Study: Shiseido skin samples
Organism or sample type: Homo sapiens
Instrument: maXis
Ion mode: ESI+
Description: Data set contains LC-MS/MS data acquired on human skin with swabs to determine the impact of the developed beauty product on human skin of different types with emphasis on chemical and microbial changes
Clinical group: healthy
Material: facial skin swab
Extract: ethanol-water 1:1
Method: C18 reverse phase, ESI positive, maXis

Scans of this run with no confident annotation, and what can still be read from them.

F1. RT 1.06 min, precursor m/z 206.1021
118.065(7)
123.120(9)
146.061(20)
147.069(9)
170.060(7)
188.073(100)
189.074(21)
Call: Tentatively Tryptophan, NC(Cc1c[nH]c2ccccc12)C(=O)O (C11H12N2O2, [M+H]+). What was isolated is the M+1 isotope of that ion.

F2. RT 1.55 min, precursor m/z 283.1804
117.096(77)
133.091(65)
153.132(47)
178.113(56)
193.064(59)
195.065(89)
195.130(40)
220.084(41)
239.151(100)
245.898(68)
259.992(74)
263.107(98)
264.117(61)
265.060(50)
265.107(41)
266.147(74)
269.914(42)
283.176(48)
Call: Tentative composition C18H23N2O+. This scan alone may not settle the call. Some main peaks are unassigned, so the spectrum may be mixed.

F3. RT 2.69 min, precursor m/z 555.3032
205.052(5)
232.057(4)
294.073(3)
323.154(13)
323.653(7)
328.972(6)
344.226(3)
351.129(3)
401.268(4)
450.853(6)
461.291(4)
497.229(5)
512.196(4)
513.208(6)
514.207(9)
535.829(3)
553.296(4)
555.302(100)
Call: Tentative composition C23H48NaO13+. This ion alone may not settle the call.

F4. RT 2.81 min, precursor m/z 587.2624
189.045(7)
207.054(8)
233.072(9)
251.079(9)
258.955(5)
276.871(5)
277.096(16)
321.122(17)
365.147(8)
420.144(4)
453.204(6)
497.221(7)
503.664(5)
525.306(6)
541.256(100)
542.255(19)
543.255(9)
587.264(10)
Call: Losses from the precursor: CH2O2 to 541.256. Tentative formulas, best first: C30H39N2O10+ (score 0.24, explains 79%).

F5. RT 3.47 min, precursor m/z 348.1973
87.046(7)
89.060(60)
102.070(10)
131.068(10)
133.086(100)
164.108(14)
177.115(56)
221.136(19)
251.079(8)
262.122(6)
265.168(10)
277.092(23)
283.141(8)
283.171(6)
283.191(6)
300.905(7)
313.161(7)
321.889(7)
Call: Low-mass fragments fit 89.060 C4H9O2+, 87.046 C4H7O2+. Often a marker: 89.060 (polyethylene glycol unit); isomers are possible.

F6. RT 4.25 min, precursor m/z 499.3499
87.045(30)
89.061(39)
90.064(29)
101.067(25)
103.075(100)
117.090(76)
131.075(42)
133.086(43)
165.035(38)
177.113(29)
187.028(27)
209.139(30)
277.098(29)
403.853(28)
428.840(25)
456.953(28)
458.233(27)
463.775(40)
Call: Low-mass fragments fit 89.061 C4H9O2+, 87.045 C4H7O2+. Often a marker: 89.061 (polyethylene glycol unit); isomers are possible.

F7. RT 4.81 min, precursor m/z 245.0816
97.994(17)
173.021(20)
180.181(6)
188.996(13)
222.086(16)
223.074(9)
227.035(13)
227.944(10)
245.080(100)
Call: Tentative composition C12H14NaO4+. This ion alone may not settle the call.

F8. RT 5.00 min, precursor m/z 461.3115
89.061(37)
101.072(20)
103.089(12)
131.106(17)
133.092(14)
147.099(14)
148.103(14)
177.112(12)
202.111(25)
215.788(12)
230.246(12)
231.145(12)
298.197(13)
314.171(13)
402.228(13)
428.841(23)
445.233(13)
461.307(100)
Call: Low-mass fragments fit 101.072 C4H9N2O+, 89.061 C4H9O2+. Often a marker: 89.061 (polyethylene glycol unit); isomers are possible.

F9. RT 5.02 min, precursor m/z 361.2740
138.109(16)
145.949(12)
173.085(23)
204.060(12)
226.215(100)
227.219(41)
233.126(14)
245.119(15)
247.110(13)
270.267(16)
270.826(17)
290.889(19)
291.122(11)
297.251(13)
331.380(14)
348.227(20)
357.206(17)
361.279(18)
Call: Tentative composition C18H37N2O5+. This scan alone may not settle the call.

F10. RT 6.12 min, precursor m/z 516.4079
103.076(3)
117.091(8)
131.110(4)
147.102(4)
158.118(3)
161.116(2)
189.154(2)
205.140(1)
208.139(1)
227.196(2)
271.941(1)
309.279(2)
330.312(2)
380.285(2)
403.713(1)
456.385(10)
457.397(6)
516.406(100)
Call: Losses from the precursor: C2H4O2 to 456.385.

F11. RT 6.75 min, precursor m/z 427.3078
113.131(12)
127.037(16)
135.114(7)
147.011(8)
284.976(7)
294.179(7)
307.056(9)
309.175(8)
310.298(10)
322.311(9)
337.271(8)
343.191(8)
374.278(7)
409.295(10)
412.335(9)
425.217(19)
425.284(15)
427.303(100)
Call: Losses from the precursor: H2O to 409.295. Low-mass fragments fit 113.131 C8H17+.

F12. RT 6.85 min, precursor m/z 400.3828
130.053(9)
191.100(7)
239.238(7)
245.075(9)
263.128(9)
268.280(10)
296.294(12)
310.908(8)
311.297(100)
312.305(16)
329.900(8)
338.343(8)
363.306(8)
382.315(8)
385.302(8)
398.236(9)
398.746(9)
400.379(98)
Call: Tentative formulas, best first: C24H50NO3+ (score 0.14, explains 35%).

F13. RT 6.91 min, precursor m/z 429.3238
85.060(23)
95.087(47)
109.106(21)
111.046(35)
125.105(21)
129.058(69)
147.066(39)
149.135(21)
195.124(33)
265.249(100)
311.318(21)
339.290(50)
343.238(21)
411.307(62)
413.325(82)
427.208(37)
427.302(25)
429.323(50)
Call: Tentative composition C24H45O6+. This scan alone may not settle the call.

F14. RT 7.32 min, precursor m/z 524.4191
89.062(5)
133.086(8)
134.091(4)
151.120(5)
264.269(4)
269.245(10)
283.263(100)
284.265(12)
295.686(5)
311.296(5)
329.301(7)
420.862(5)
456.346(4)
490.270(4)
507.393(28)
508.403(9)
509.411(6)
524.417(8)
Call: Likely formula C27H54O8 ([M+NH4]+, ion C27H58NO8+). This scan alone may not settle the call.
Assigned peaks: m/z 264.269 C18H34N+ | m/z 269.245 C17H33O2+ | m/z 283.263 C18H35O2+ | m/z 507.393 C27H55O8+ | m/z 524.417 precursor
Candidates for C27H54O8 [M+NH4]+, with the chance of each: 0.17 CCCCCCCCCCCCCC(=O)OCCOCCOCCOCCOCCOCCOC (in silico) | 0.83 none of these

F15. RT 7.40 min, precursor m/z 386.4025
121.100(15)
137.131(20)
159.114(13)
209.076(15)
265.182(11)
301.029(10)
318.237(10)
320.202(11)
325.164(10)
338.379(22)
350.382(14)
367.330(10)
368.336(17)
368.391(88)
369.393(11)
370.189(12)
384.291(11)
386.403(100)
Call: Tentative composition C24H52NO2+. This scan alone may not settle the call.
Assigned peaks: m/z 121.100 C9H13+ | m/z 137.131 C10H17+ | m/z 338.379 C23H48N+ | m/z 350.382 C24H48N+ | m/z 368.391 C24H50NO+ | m/z 386.403 precursor

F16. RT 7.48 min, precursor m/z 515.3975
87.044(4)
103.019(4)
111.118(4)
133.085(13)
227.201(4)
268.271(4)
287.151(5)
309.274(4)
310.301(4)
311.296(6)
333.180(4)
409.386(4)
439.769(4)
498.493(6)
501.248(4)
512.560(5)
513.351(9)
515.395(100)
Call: Low-mass fragments fit 111.118 C8H15+, 87.044 C4H7O2+.

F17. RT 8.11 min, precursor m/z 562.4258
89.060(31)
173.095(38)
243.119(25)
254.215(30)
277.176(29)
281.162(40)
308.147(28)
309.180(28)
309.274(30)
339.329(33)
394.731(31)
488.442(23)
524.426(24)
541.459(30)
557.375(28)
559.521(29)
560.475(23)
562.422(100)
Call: Low-mass fragments fit 89.060 C4H9O2+. Often a marker: 89.060 (polyethylene glycol unit); isomers are possible. Tentative formulas, best first: C30H61NO6P+ (score 0.14, explains 57%).

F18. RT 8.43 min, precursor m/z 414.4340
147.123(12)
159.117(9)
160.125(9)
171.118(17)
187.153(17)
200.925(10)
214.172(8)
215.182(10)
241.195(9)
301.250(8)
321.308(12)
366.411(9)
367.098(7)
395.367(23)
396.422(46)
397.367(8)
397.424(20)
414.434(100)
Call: Tentative composition C26H56NO2+. This scan alone may not settle the call.

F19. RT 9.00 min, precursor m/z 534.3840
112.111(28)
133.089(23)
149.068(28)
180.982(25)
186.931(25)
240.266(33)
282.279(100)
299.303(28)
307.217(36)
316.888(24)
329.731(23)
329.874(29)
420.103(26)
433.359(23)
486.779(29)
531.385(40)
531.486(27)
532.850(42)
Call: Low-mass fragments fit 112.111 C7H14N+.
